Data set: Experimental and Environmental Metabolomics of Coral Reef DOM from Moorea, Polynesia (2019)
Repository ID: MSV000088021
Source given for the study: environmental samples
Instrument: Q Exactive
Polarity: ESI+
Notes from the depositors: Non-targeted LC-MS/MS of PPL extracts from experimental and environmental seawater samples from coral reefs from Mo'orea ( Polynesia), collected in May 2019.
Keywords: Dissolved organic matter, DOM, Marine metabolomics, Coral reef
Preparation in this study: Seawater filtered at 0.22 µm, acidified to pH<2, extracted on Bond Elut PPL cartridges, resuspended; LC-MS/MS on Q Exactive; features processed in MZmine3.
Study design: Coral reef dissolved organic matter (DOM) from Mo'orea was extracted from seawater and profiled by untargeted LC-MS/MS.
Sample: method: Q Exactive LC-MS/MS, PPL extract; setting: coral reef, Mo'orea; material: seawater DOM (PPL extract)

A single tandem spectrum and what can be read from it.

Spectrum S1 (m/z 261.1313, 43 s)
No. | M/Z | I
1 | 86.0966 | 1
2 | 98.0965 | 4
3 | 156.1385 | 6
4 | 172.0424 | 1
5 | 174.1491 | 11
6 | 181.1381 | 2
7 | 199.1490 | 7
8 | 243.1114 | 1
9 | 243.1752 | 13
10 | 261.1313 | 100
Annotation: Tentative composition C10H22NaO6+. This scan alone may not settle the call.
